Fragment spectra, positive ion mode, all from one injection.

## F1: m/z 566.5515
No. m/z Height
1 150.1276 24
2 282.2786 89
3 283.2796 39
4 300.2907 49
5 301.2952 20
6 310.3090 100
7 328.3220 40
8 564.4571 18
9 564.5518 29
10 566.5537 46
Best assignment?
Best ion formula, uncertain: C36H72NO3+. RT = 838 s

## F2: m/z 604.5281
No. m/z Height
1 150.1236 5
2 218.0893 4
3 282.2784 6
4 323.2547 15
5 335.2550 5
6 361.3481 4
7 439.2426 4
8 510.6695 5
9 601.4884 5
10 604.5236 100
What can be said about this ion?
Best ion formula, uncertain: C36H71NNaO4+. This ion alone may not settle the call. RT = 733 s

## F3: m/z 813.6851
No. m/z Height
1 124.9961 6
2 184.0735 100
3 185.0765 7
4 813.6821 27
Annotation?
C47H94N2O6P+; most likely C47H93N2O6P as [M+H]+. No structure assigned. Estimated probability 0.87. RT = 774 s.
Peak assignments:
813.6821 C47H94N2O6P+ (precursor)
184.0735 C5H15NO4P+

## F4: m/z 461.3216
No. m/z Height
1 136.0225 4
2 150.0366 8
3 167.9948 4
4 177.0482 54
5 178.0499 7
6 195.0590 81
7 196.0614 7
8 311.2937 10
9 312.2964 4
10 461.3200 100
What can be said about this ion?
C27H45N2O2S+; most likely C27H44N2O2S as [M+H]+. No structure assigned. RT = 833 s

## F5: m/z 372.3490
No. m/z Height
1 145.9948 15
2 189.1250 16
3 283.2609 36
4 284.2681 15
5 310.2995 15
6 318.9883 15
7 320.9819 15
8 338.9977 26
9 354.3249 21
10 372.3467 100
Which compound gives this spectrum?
Best ion formula, uncertain: C22H46NO3+. A better scan would help confirm this. Much of the strong signal is not assigned to this ion. RT = 587 s

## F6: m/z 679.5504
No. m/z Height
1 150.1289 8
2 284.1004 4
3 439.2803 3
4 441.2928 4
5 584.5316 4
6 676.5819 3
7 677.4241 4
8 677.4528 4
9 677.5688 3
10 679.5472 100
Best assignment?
Best ion formula, uncertain: C39H76NaO7+. This ion alone may not settle the call. RT = 823 s

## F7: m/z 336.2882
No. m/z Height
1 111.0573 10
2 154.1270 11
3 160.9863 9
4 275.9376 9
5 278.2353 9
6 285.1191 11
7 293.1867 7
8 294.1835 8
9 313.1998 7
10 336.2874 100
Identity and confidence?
Best ion formula, uncertain: C19H39NNaO2+. This ion alone may not settle the call. RT = 679 s

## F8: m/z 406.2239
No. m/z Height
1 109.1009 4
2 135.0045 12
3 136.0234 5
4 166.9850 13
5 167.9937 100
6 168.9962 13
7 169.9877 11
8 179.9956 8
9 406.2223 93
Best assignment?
Best ion formula, uncertain: C23H36NOS2+. Estimated probability 0.50. RT = 848 s.
Chance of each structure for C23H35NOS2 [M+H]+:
CCCCCCCCCCCCCCCC(=O)Sc1nc2ccccc2s1 (in silico): 0.15
none of these: 0.85
Peak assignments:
406.2223 C23H36NOS2+ (precursor)
167.9937 C7H6NS2+
166.9850 C7H5NS2+•
136.0234 C4H10NS2+
109.1009 C8H13+

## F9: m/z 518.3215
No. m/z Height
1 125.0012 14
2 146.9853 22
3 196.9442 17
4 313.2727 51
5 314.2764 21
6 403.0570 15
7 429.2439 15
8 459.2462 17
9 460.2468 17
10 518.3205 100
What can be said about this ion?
Tentatively the lipid LPC 16:0 (C24H50NO7P, [M+Na]+). RT = 538 s

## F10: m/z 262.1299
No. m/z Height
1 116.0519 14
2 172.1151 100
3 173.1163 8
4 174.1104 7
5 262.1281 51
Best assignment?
Best ion formula, uncertain: C12H24NOS2+. A better scan would help confirm this. Estimated probability 0.79. RT = 565 s.
Peak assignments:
262.1281 C12H24NOS2+ (precursor)
172.1151 C9H18NS+ (C3H6OS lost)
116.0519 C5H10NS+

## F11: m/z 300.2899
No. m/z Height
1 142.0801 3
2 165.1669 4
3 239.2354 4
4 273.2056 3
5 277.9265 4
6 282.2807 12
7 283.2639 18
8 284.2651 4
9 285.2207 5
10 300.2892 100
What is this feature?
The ion is C18H38NO2+. RT = 639 s

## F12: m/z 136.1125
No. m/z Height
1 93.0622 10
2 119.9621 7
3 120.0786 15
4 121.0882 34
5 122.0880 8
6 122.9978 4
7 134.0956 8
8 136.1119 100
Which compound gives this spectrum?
The ion is C9H14N+. RT = 572 s

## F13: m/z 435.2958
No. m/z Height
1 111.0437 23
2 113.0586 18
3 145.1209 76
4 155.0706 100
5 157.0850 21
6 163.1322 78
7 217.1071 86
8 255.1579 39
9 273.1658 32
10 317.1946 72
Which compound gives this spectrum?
Tentatively Bis[2-(2-butoxyethoxy)ethyl] hexandioate, CCCCOCCOCCOC(=O)CCCCC(=O)OCCOCCOCCCC (C22H42O8, [M+H]+). Estimated probability 0.64. RT = 562 s.
Chance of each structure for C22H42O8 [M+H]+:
Bis[2-(2-butoxyethoxy)ethyl] hexandioate, CCCCOCCOCCOC(=O)CCCCC(=O)OCCOCCOCCCC: 0.64
bis[2-[2-(2-methylpropoxy)ethoxy]ethyl] hexanedioate, CC(C)COCCOCCOC(=O)CCCCC(=O)OCCOCCOCC(C)C: 0.08
bis[2-(2-butoxyethoxy)ethyl] 2-propylpropanedioate, CCCCOCCOCCOC(=O)C(CCC)C(=O)OCCOCCOCCCC: 0.04
bis[2-(2-butoxyethoxy)ethyl] 3-methylpentanedioate, CCCCOCCOCCOC(=O)CC(C)CC(=O)OCCOCCOCCCC: 0.03
none of these: 0.21
Peak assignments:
317.1946 C16H29O6+
217.1071 C10H17O5+
163.1322 C8H19O3+
157.0850 C8H13O3+
145.1209 C8H17O2+
113.0586 C6H9O2+
111.0437 C6H7O2+

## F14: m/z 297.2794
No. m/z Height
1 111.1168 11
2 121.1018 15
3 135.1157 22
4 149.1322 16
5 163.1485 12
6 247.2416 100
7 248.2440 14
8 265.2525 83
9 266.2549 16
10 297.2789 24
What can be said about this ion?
C19H37O2+; most likely C19H36O2 as [M+H]+. No structure assigned. Estimated probability 0.95. RT = 712 s.
Peak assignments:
297.2789 C19H37O2+ (precursor)
265.2525 C18H33O+ (CH4O lost)
247.2416 C18H31+ (CH6O2 lost)
149.1322 C11H17+
135.1157 C10H15+
111.1168 C8H15+

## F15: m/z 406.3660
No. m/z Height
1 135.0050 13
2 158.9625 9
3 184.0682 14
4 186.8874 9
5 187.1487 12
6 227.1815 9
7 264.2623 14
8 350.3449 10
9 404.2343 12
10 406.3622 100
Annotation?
Best ion formula, uncertain: C24H49NNaO2+. This ion alone may not settle the call. RT = 814 s

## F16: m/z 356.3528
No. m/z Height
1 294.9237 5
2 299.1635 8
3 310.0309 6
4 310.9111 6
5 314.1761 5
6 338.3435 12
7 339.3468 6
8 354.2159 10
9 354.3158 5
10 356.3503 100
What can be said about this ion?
Best ion formula, uncertain: C22H46NO2+. RT = 562 s

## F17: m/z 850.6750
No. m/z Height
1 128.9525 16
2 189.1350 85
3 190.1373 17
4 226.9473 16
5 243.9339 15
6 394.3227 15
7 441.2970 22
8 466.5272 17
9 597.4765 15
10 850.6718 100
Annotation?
Best ion formula, uncertain: C48H93NNaO9+. This ion alone may not settle the call. RT = 814 s

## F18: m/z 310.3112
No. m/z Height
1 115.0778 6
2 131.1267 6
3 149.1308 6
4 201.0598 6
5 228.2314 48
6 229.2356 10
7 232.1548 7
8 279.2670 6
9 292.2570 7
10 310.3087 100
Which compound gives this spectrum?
Best ion formula, uncertain: C20H40NO+. RT = 744 s

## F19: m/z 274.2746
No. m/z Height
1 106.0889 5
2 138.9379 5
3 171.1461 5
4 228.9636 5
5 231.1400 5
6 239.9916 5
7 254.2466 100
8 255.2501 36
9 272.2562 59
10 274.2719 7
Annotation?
Best ion formula, uncertain: C16H36NO2+. RT = 435 s

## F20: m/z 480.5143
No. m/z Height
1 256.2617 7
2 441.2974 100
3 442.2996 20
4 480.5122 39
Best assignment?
Best ion formula, uncertain: C32H66NO+. Much of the strong signal is not assigned to this ion. RT = 821 s

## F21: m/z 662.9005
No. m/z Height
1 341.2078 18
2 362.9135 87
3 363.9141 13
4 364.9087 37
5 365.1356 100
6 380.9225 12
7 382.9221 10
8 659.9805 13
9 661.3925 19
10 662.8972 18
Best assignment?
Likely inorganic or metal-containing ion. Estimated probability 0.80. RT = 585 s

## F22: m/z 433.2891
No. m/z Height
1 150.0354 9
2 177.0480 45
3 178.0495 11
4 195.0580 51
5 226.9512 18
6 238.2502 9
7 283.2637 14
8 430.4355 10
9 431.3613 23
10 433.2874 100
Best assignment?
Best ion formula, uncertain: C25H41N2O2S+. A better scan would help confirm this. RT = 800 s

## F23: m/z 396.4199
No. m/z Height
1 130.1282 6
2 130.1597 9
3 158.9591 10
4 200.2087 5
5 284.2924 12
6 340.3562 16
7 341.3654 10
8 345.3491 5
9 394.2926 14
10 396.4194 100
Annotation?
Best ion formula, uncertain: C26H54NO+. RT = 810 s

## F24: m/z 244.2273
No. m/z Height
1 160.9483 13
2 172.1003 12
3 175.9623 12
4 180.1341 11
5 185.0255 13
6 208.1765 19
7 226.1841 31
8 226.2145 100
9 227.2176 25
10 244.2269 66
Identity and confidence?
Best ion formula, uncertain: C14H30NO2+. A better scan would help confirm this. Much of the strong signal is not assigned to this ion. RT = 366 s

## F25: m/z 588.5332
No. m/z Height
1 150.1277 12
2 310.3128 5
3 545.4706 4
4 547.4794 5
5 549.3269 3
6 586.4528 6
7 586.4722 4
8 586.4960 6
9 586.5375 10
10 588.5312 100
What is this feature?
Best ion formula, uncertain: C36H71NNaO3+. This ion alone may not settle the call. RT = 835 s

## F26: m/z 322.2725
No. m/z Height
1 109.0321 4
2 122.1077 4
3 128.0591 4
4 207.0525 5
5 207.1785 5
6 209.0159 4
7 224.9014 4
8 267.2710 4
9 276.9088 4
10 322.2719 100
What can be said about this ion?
The ion is C18H37NNaO2+. This ion alone may not settle the call. RT = 639 s

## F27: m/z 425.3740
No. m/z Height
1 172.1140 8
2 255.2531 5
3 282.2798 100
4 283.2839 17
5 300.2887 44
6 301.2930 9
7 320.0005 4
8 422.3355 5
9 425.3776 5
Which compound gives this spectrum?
C25H49N2O3+; most likely C25H48N2O3 as [M+H]+. No structure assigned. RT = 762 s

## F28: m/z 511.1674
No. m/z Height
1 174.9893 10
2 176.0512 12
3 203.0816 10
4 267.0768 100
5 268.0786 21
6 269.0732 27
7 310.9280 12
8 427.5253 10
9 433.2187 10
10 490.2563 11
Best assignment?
Best ion formula, uncertain: C20H32N4NaO6S2+. A better scan would help confirm this. Estimated probability 0.76. RT = 43 s

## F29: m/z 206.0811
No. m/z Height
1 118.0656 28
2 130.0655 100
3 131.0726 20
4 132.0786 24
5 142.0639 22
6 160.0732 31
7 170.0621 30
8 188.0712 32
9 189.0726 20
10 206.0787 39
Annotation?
Tentatively Indolelactic acid, O=C(O)C(O)Cc1c[nH]c2ccccc12 (C11H11NO3, [M+H]+). RT = 222 s

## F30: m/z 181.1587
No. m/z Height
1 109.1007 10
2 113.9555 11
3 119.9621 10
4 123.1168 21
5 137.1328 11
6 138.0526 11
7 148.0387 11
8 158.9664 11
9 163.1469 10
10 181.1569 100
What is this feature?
The ion is C12H21O+. RT = 480 s

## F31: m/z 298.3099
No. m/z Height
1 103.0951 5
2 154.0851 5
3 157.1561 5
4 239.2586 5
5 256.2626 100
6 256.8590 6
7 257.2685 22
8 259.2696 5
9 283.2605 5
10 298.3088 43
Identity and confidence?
Best ion formula, uncertain: C19H40NO+. Estimated probability 0.84. RT = 765 s.
Chance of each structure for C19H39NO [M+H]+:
Hexadecanoic acid propylamide, CCCCCCCCCCCCCCCC(=O)NCCC: 0.14
Palmitoylisopropylamide, CCCCCCCCCCCCCCCC(=O)NC(C)C: 0.03
none of these: 0.83
Peak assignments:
298.3088 C19H40NO+ (precursor)
256.2626 C16H34NO+ (C3H6 lost)

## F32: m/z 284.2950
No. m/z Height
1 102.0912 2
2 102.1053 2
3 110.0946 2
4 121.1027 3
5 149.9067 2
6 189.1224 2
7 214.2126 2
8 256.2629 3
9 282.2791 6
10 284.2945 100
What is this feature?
Best ion formula, uncertain: C18H38NO+. RT = 747 s

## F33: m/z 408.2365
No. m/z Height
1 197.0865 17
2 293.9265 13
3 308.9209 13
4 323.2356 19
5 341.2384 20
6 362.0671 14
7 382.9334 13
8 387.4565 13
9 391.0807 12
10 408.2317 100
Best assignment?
Best ion formula, uncertain: C20H35NNaO6+. This ion alone may not settle the call. Much of the strong signal is not assigned to this ion. RT = 386 s

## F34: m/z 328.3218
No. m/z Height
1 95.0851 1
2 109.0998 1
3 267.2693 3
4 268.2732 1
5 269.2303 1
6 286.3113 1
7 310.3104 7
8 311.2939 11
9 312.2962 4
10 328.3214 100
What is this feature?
C20H42NO2+; most likely C20H41NO2 as [M+H]+. No structure assigned. Estimated probability 0.94. RT = 715 s.
Chance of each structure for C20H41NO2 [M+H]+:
NAE 18:0, CCCCCCCCCCCCCCCCCC(=O)NCCO: 0.30
none of these: 0.70
Peak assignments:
328.3214 C20H42NO2+ (precursor)
311.2939 C20H39O2+ (NH3 lost)
310.3104 C20H40NO+ (H2O lost)
109.0998 C8H13+
95.0851 C7H11+

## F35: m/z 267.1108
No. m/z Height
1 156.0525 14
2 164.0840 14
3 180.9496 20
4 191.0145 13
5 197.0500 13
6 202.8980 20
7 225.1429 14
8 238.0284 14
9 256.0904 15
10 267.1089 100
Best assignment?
The ion is C14H16N2NaO2+. This ion alone may not settle the call. Much of the strong signal is not assigned to this ion. RT = 215 s

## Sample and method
Source: Actinomyces naeslundii
Instrument: maXis
Material: bacterial culture extract
Medium: SHI medium
Time: 72 h
Study: Actinomyces naeslundi oral isolate
Accession: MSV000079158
